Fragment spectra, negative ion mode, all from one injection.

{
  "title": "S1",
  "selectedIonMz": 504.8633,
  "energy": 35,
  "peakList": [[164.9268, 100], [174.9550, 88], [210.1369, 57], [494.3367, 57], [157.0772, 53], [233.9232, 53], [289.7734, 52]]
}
Likely inorganic or metal-containing ion. Retention 0.9 min.

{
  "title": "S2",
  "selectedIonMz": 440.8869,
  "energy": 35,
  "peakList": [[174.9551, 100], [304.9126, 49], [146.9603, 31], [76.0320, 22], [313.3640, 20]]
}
Likely inorganic or metal-containing ion. The spectrum may be mixed. Retention 1.0 min.

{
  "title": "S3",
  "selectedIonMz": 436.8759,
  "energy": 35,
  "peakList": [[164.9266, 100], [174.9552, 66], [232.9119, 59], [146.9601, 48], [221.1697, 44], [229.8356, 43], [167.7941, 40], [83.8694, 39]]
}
Likely inorganic or metal-containing ion. Retention 1.0 min.

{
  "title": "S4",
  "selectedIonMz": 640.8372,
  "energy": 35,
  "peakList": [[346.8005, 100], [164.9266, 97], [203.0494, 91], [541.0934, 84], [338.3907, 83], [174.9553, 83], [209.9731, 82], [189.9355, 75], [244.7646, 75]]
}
Likely inorganic or metal-containing ion. Retention 1.0 min.

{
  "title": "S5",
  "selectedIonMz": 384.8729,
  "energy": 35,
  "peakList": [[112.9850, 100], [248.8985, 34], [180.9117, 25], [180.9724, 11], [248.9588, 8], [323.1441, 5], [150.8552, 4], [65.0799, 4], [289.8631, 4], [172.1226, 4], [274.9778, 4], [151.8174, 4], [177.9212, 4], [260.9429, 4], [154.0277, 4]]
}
Likely inorganic or metal-containing ion. The spectrum may be mixed. Retention 1.0 min.

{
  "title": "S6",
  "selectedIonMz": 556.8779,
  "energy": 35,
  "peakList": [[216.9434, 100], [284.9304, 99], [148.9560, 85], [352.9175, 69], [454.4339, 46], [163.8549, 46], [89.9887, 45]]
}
Likely inorganic or metal-containing ion. Retention 1.1 min.

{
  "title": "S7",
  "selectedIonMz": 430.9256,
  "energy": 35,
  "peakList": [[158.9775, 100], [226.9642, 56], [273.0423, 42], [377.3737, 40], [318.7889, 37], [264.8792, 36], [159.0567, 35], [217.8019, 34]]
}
Likely inorganic or metal-containing ion. Retention 1.1 min.

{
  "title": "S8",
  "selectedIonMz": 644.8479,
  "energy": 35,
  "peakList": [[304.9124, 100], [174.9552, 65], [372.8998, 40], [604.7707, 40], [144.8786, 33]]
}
Likely inorganic or metal-containing ion. Retention 1.1 min.

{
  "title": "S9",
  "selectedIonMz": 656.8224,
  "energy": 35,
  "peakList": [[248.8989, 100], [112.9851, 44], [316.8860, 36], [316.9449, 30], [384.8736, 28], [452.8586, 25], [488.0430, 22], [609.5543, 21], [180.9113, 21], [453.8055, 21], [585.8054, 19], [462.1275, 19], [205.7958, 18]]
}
Likely inorganic or metal-containing ion. The spectrum may be mixed. Retention 1.1 min.

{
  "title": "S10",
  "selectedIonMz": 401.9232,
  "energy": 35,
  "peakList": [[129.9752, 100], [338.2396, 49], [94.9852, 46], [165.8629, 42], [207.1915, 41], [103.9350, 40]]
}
Likely inorganic or metal-containing ion. Retention 1.1 min.

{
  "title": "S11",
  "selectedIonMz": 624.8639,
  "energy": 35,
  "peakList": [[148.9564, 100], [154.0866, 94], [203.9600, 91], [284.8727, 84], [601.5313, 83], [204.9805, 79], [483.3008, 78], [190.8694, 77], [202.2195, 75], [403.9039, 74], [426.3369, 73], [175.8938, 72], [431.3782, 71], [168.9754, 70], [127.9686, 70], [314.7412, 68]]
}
Likely inorganic or metal-containing ion. The spectrum may be mixed. Retention 1.2 min.

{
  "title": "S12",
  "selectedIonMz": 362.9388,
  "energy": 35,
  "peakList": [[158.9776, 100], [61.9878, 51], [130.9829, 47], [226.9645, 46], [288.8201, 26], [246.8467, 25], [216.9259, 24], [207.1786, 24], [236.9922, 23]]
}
Likely inorganic or metal-containing ion. Retention 1.2 min.

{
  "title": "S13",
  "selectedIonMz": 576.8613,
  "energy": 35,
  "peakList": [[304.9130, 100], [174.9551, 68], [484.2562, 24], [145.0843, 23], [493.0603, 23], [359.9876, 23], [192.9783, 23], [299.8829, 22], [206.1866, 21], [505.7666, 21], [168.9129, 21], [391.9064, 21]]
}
Likely inorganic or metal-containing ion. Retention 1.2 min.

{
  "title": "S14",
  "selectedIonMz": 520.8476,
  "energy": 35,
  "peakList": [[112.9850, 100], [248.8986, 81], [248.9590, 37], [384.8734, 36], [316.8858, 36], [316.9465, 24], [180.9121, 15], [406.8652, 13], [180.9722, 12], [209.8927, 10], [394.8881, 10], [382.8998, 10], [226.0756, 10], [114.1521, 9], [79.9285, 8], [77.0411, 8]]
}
Likely inorganic or metal-containing ion. The spectrum may be mixed. Retention 1.3 min.

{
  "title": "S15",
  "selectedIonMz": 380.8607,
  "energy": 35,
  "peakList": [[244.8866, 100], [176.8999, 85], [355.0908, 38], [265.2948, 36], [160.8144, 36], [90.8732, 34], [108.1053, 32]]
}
Likely inorganic or metal-containing ion. The spectrum may be mixed. Retention 1.3 min.

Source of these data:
Source: Homo sapiens
Instrument: Obitrap ID-X Tribrid
Time: 872 days post-mortem
Decomposition stage: Skeletonised
Material: tibial bone
Clinical group: deceased body donor
Method: HILIC, negative ESI, metabolomics
Project: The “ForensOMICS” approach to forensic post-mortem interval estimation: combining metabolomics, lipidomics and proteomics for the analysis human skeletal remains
